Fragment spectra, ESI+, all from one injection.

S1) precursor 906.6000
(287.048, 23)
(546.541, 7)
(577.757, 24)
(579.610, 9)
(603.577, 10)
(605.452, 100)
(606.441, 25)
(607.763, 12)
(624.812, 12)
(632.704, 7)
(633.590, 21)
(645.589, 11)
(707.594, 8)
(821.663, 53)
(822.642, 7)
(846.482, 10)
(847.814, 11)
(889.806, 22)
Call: Ion formula probably C47H89NO13P+. Another ion of the same compound would help confirm this. It comes off at 84.8 min.

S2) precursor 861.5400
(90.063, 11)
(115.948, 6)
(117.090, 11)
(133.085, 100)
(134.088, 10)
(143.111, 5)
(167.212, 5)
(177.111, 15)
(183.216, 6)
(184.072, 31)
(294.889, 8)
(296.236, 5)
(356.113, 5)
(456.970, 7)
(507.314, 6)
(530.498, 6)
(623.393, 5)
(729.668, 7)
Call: Fragments with one fitting formula: 133.085 C6H13O3+, 117.090 C6H13O2+. It comes off at 25.2 min.

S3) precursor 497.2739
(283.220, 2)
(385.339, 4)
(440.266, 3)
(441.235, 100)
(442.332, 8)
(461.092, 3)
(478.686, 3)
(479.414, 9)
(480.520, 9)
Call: Composition C28H43NaO4P+; not identified further. Another ion of the same compound would help confirm this. It comes off at 79.4 min.

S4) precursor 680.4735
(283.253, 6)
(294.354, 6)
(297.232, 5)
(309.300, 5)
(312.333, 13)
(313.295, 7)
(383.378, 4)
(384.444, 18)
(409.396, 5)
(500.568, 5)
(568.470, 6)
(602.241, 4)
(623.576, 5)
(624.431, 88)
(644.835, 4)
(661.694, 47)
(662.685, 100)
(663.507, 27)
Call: Ion formula probably C42H67NO4P+. Another ion of the same compound would help confirm this. It comes off at 63.1 min.

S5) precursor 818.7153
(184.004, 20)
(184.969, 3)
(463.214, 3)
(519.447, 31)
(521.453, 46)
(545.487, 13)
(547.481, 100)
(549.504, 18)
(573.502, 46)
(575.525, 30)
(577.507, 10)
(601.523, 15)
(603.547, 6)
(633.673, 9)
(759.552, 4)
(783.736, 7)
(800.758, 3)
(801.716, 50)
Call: Ion formula probably C51H96NO6+. It comes off at 64.8 min.

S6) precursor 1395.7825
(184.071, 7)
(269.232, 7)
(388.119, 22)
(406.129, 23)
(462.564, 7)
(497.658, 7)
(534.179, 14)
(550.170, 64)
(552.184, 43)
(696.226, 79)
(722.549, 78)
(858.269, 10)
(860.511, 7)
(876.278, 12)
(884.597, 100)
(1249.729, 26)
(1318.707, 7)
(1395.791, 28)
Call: [M+Na]+ of C66H120N2O27; a weak lead is CCCCCCCCCCCCCC=CC(O)C(COC1OC(CO)C(OC2OC(CO)C(O)C(OC3OC(CO)C(OC4OC(CO)C(O)C(O)C4OC4OC(C)C(O)C(O)C4O)C(O)C3NC(C)=O)C2O)C(O)C1O)NC(=O)CCCCCCCCCCCCCCC or something close to it. Some main peaks are unassigned, so the spectrum may be mixed. It comes off at 33.7 min.

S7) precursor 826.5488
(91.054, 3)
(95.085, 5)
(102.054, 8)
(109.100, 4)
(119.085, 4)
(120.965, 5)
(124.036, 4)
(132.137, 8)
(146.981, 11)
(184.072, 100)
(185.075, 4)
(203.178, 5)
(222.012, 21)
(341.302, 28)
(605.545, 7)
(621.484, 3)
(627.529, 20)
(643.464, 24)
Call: Fragments with one fitting formula: 132.137 C7H18NO+, 102.054 C4H8NO2+, 95.085 C7H11+. It comes off at 33.3 min.

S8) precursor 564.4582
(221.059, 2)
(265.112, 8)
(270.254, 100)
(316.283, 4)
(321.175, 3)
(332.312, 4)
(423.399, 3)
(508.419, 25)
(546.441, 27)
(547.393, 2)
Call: Candidate ion formulas, none certain: C34H62NO5+, score 0.31. It comes off at 29.6 min.

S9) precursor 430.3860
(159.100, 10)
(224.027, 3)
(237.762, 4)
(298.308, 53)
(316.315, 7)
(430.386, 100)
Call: Ion formula probably C25H52NO4+. It comes off at 26.9 min.
Fragment ions: m/z 159.100 C8H15O3+; m/z 298.308 C19H40NO+; m/z 430.386 precursor

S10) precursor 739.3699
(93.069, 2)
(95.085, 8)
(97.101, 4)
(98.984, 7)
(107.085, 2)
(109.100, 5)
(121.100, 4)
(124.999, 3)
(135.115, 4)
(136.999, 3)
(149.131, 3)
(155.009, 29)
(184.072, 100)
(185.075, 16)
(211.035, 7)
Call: Fragments with one fitting formula: 109.100 C8H13+, 95.085 C7H11+. It comes off at 33.2 min.

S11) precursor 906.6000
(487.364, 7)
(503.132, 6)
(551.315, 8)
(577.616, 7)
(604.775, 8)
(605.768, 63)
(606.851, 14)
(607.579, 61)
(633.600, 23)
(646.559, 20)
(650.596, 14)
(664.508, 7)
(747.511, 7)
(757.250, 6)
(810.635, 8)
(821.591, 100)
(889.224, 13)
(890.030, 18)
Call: Ion formula probably C47H89NO13P+. Another ion of the same compound would help confirm this. It comes off at 83.5 min.

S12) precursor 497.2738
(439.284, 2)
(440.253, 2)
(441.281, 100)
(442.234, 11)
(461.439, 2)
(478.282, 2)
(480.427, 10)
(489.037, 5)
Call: Ion formula probably C28H43NaO4P+. Another ion of the same compound would help confirm this. Some main peaks are unassigned, so the spectrum may be mixed. It comes off at 86.7 min.

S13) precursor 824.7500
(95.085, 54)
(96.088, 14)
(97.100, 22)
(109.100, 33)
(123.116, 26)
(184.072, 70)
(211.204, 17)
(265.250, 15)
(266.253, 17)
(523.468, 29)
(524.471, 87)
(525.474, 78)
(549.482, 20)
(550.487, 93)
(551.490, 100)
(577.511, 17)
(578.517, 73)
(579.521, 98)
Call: Fragments with one fitting formula: 123.116 C9H15+, 109.100 C8H13+, 97.100 C7H13+, 95.085 C7H11+. It comes off at 67.5 min.

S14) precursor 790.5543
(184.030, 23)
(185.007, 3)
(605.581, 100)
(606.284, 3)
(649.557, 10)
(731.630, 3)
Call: Ion formula probably C42H81NO10P+. A better scan would help confirm this. It comes off at 59.7 min.
Fragment ions: m/z 605.581 C40H77O3+

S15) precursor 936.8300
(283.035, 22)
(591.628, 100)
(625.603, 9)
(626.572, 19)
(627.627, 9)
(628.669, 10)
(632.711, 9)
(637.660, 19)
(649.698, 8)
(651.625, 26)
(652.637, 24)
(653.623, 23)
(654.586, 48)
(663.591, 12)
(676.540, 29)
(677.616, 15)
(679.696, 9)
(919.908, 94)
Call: Ion formula probably C61H110NO5+. It comes off at 70.6 min.

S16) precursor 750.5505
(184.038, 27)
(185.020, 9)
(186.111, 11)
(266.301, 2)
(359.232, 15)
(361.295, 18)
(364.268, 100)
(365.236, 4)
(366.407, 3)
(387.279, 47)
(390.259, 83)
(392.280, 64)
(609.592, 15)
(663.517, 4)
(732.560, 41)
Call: Candidate ion formulas, none certain: C40H82NO7P2+, score 0.40. It comes off at 47.6 min.

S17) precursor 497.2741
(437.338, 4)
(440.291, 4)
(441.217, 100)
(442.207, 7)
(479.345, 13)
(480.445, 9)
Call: Composition C28H43NaO4P+; not identified further. Another ion of the same compound would help confirm this. It comes off at 78.3 min.

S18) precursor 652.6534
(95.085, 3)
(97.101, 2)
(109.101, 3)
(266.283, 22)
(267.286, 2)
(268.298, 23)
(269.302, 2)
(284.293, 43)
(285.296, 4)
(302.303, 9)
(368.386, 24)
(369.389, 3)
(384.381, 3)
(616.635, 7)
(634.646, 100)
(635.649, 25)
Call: Tentatively the lipid Cer 42:0;O2 (C42H85NO3, [M+H]+). It comes off at 61.6 min.
Fragment ions: m/z 266.283 C18H36N+; m/z 268.298 C18H38N+; m/z 284.293 C18H38NO+; m/z 302.303 C18H40NO2+; m/z 368.386 C24H50NO+; m/z 616.635 C42H82NO+ (loss of 2 H2O); m/z 634.646 C42H84NO2+ (loss of H2O)

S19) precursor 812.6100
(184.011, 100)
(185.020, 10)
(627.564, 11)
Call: Ion formula probably C46H87NO8P+. It comes off at 45.0 min.
Fragment ions: m/z 185.020 C4H10O6P+; m/z 627.564 C42H75O3+

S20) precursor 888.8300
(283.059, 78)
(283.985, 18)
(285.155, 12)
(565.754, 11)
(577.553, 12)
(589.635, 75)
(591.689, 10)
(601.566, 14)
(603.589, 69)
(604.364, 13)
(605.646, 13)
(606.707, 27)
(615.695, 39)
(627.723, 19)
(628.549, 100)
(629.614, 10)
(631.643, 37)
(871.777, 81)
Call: Ion formula probably C57H110NO5+. It comes off at 72.0 min.

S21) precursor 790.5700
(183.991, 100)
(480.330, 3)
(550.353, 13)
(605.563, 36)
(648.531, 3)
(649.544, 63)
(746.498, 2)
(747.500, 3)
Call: Tentatively the lipid PC O-38:7 (C46H80NO7P, [M+H]+). It comes off at 40.5 min.
Fragment ions: m/z 183.991 C7H5O4P+•

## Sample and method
Sample origin: Homo sapiens
Acquired on: LTQ Orbitrap Velos
Preparation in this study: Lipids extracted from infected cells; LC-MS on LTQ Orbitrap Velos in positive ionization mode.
Sample metadata: time: 36 h post-infection; material: cells; dose: MOI 5; strain: 2B4; treatment: icSARS-CoV infection; method: lipidomics, positive ionization, LTQ Orbitrap Velos
Title: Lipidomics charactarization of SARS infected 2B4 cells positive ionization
